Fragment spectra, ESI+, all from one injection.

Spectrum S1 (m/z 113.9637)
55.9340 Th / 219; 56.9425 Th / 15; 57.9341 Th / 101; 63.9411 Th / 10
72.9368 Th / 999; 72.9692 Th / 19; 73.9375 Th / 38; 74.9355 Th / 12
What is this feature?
Likely inorganic or metal-containing ion. Estimated probability 0.80. RT 3 s.

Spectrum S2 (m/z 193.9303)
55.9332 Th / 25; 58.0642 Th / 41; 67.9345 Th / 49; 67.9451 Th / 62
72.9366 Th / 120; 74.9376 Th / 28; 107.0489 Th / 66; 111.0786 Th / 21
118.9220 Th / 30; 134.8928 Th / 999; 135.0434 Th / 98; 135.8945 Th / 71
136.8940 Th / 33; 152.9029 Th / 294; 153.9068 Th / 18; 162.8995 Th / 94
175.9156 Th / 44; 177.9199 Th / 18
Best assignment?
Likely inorganic or metal-containing ion. Estimated probability 0.80. RT 8 s.

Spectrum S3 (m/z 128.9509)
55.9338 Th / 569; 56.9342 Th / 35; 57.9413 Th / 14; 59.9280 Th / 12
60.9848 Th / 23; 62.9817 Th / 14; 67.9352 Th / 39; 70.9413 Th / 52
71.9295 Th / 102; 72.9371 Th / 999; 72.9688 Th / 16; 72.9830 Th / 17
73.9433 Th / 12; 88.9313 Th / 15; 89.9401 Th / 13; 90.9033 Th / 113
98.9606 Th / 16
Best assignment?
Likely inorganic or metal-containing ion. Estimated probability 0.80. RT 11 s.

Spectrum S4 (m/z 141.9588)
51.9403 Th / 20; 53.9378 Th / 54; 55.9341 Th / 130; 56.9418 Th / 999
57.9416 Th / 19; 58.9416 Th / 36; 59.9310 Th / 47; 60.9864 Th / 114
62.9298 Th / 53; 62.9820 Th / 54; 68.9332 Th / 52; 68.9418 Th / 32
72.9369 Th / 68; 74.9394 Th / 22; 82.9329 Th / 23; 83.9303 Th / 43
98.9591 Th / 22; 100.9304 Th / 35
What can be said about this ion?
Likely inorganic or metal-containing ion. Estimated probability 0.80. RT 14 s.

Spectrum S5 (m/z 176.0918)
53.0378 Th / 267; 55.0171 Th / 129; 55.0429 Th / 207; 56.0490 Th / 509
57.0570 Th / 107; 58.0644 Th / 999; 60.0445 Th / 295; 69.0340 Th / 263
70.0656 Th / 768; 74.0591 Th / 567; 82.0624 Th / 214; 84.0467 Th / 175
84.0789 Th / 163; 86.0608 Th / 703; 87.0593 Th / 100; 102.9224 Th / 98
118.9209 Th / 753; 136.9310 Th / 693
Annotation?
Ion C7H14NO4+, likely [M+H]+ of C7H13NO4; structure open. Estimated probability 0.78. RT 21 s.
Fragment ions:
53.0378: C4H5+ (loss of C3H9NO4)
55.0171: C3H3O+ (loss of C4H11NO3)
56.0490: C3H6N+ (loss of C4H8O4)
58.0644: C3H8N+ (loss of C4H6O4)
60.0445: C2H6NO+ (loss of C5H8O3)
69.0340: C4H5O+ (loss of C3H9NO3)
70.0656: C4H8N+ (loss of C3H6O4)
74.0591: C3H8NO+ (loss of C4H6O3)
86.0608: C4H8NO+ (loss of C3H6O3)
Ranked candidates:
3-amino-6-(hydroxymethyl)-4-methoxyoxane-2,5-diol, COC1C(N)C(O)OC(CO)C1O as [M+H-H2O]+: 0.05
CN1C(CO)C2OC(O)C(O)C21 as [M+H]+: 0.05
other: 0.90

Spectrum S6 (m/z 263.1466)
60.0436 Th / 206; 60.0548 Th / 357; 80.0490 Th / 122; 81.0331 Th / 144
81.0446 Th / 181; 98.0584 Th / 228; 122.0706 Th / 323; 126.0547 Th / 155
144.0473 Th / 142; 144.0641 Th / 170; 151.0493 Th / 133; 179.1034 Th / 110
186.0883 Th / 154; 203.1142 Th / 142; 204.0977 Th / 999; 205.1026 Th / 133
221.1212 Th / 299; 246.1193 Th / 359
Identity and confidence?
[M+H]+ of C8H18N6O4; best candidate, uncertain: Streptidine, NC(N)=NC1C(O)C(O)C(O)C(N=C(N)N)C1O. Likely class: Organooxygen compounds. Estimated probability 0.54. RT 23 s.
Fragment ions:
60.0436: C2H6NO+
80.0490: C5H6N+ (loss of C3H13N5O4)
81.0446: C4H5N2+ (loss of C4H14N4O4)
122.0706: C6H8N3+ (loss of C2H11N3O4)
186.0883: C7H12N3O3+ (loss of CH7N3O)
203.1142: C7H15N4O3+ (loss of CH4N2O)
204.0977: C7H14N3O4+ (loss of CH5N3)
246.1193: C8H16N5O4+ (loss of NH3)
Ranked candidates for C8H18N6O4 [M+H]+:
Streptidine, NC(N)=NC1C(O)C(O)C(O)C(N=C(N)N)C1O: 0.54
NN=CNC1C(O)C(O)C(O)C(N=C(N)N)C1O: 0.05
other: 0.41

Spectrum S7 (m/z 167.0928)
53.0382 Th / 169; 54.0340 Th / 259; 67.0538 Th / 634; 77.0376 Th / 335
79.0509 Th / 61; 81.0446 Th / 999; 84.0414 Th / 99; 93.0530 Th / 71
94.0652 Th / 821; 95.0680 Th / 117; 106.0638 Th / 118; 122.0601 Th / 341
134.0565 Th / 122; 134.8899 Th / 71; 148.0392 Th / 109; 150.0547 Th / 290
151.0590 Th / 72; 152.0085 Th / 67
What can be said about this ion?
Ion C7H11N4O+, likely [M+H]+ of C7H10N4O; structure open. Estimated probability 0.87. RT 32 s.
Fragment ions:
53.0382: C4H5+ (loss of C3H6N4O)
54.0340: C3H4N+ (loss of C4H7N3O)
67.0538: C5H7+ (loss of C2H4N4O)
81.0446: C4H5N2+ (loss of C3H6N2O)
94.0652: C6H8N+ (loss of CH3N3O)
Ranked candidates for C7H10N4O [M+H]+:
4-amino-5-formamidomethyl-2-methylpyrimidine, Cc1ncc(CNC=O)c(N)n1: 0.16
N=C(N)n1[nH]c2c(c1=O)CCC2: 0.04
other: 0.80

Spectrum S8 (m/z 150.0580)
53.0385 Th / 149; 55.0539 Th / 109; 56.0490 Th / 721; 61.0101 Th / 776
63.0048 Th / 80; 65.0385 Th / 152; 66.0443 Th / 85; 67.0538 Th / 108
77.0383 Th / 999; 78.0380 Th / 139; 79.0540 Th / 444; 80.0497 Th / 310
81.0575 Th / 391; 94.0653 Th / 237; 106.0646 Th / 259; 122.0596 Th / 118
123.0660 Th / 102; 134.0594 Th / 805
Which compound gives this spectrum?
Best ion formula, uncertain: C5H12NO2S+. RT 33 s.

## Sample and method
Sample origin: Mus musculus
Acquired on: 1200 series LC/MSD SL
Study design: Acetonitrile extract of an agarose co-culture of mouse fallopian tube cells and ovarian tissue was analysed for the neurotransmitter norepinephrine.
Extract: acetonitrile
Material: co-culture of fallopian tube cells and ovarian tissue in agarose
Study: Norepinephrine extraction from mouse ovary
